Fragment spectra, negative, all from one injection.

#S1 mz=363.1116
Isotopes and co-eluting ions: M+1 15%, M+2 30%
strong (>30%): 327.1351 [C18H19N2O4- loss of HCl] 179.0829 [C9H11N2O2- loss of C9H9ClO2]
medium (5-30%): 164.0723 [C9H10NO2- loss of C9H10ClNO2] 147.0455 [C9H7O2-] 107.0503 [C7H7O-] 175.0878 [C10H11N2O- loss of C8H9ClO3] 71.0247 [C2H3N2O-] 135.0193 221.0939 [C11H13N2O3- loss of C7H7ClO] 189.9941 218.0517 155.8599
weak (<5%): 93.1269
Annotation: Likely Tyr-Phe, NC(Cc1ccc(O)cc1)C(=O)NC(Cc1ccccc1)C(=O)O or a close isomer (C18H20N2O4, [M+Cl]-). Elutes at 13.8 min.
Candidates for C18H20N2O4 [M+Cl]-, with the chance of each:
Tyr-Phe, NC(Cc1ccc(O)cc1)C(=O)NC(Cc1ccccc1)C(=O)O (81%)
not listed (19%)

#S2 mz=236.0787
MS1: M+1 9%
strong (>30%): 192.0529 [C7H6N5O2- loss of C2H4O]
medium (5-30%): 147.0314 162.0423 [C6H4N5O- loss of C3H6O2]
weak (<5%): 122.0361 [C5H4N3O- loss of C4H6N2O2]
Annotation: Tentatively Biopterin, CC(O)C(O)c1cnc2[nH]c(=N)nc(O)c2n1 or a related isomer (C9H11N5O3, [M-H]-). Class: Pteridines and derivatives. Elutes at 14.1 min.
Candidates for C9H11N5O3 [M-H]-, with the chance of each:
Biopterin, CC(O)C(O)c1cnc2[nH]c(=N)nc(O)c2n1 (40%)
7-[(1R,2S)-1,2-dihydroxypropyl]-2-imino-4aH-pteridin-4-one, CC(O)C(O)C1=NC2=NC(=N)NC(=O)C2N=C1 (33%)
4-amino-6-(1,2-dihydroxypropyl)-3H-pteridin-2-one, CC(O)C(O)c1cnc2nc(=O)[nH]c(N)c2n1 (4%)
not listed (23%)

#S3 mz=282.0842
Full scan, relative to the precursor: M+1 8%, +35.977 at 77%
strong (>30%): 150.0423 [C5H4N5O- loss of C5H8O4]
medium (5-30%): 282.0846 [C10H12N5O5- (precursor)] 133.0157
Annotation: Likely Guanosine, Nc1nc2c(ncn2C2OC(CO)C(O)C2O)c(=O)[nH]1 or a close isomer (C10H13N5O5, [M-H]-). Elutes at 14.8 min.
Candidates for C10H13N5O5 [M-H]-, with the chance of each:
Guanosine, Nc1nc2c(ncn2C2OC(CO)C(O)C2O)c(=O)[nH]1 (32%)
Nc1nc2c(ncn2C2(O)COC(CO)C2O)c(=O)[nH]1 (5%)
not listed (63%)

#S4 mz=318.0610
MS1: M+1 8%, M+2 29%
strong (>30%): 150.0423 [C5H4N5O- (piece *n1cnc2c(=O)[nH]c(N)nc21)] 282.0846 [C10H12N5O5- loss of HCl]
Annotation: [M+Cl]- of C10H13N5O5, probably Guanosine, Nc1nc2c(ncn2C2OC(CO)C(O)C2O)c(=O)[nH]1. Elutes at 14.8 min.
Candidates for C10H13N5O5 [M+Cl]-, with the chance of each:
Guanosine, Nc1nc2c(ncn2C2OC(CO)C(O)C2O)c(=O)[nH]1 (87%)
not listed (13%)

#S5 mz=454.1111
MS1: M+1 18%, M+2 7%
strong (>30%): 229.1349 [C14H17N2O-] 86.0247 [C3H4NO2-]
medium (5-30%): 180.1146 [C9H14N3O-] 224.1042 [C10H14N3O3-] 112.0042 [C4H2NO3-] 91.0553 [C7H7-] 255.1139 [C15H15N2O2- loss of C4H9NO4S2] 120.0127 [C3H6NO2S-] 158.0614 [C10H8NO-] 137.0722 [C7H9N2O-] 83.0250 [C3H3N2O-]
weak (<5%): 99.0564 [C4H7N2O-] 117.0348 [C8H5O-]
Annotation: Best ion formula, uncertain: C19H24N3O6S2-. Elutes at 14.9 min.

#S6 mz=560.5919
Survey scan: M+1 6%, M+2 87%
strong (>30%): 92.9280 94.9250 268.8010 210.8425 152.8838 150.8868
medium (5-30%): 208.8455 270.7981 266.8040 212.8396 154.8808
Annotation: Likely inorganic or metal-containing ion. Elutes at 14.9 min.

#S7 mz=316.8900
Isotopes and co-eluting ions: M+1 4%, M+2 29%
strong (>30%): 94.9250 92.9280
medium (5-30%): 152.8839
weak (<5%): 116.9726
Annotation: Likely inorganic or metal-containing ion. Elutes at 15.2 min.

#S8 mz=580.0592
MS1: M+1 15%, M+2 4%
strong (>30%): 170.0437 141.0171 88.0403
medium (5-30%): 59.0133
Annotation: Small ions: 88.0403 C3H6NO2-, 59.0133 C2H3O2-. Elutes at 16.9 min.

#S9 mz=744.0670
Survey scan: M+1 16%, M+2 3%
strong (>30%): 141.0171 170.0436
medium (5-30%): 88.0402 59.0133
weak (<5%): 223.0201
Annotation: Small ions: 88.0402 C3H6NO2-, 59.0133 C2H3O2-. Elutes at 17.0 min.

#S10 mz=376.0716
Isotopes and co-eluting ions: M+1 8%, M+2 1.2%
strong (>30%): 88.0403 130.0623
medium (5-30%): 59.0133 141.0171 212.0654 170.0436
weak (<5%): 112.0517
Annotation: Small ions: 88.0403 C3H6NO2-, 59.0133 C2H3O2-. Elutes at 17.0 min.

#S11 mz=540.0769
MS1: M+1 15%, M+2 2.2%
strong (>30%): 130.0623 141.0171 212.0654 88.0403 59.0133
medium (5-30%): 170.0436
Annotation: Small ions: 88.0403 C3H6NO2-, 59.0133 C2H3O2-. Elutes at 17.0 min.

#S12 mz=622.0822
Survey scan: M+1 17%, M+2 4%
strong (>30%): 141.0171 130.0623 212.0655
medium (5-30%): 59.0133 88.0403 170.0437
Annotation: Small ions: 88.0403 C3H6NO2-, 59.0133 C2H3O2-. Elutes at 17.0 min.

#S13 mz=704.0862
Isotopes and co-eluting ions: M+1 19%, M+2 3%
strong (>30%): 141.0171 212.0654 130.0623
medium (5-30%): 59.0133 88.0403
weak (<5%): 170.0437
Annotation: Small ions: 88.0403 C3H6NO2-, 59.0133 C2H3O2-. Elutes at 17.0 min.

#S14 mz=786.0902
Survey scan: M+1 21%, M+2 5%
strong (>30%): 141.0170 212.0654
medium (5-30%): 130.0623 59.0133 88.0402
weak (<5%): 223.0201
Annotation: Small ions: 88.0402 C3H6NO2-, 59.0133 C2H3O2-. Elutes at 17.0 min.

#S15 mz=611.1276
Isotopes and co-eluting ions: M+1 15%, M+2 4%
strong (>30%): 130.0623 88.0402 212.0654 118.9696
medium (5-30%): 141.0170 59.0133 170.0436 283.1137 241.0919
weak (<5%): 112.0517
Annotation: Small ions: 88.0402 C3H6NO2-, 59.0133 C2H3O2-. Elutes at 17.1 min.

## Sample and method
Organism or sample type: Mus musculus
Acquired on: Thermo Exactive Plus Orbitrap
Preparation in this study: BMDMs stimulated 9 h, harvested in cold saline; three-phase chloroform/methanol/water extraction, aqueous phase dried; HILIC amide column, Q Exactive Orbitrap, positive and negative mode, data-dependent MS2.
Sample: method: HILIC, negative mode; genotype: wild type; time: 9 h; treatment: LPS; material: bone marrow-derived macrophages
Title: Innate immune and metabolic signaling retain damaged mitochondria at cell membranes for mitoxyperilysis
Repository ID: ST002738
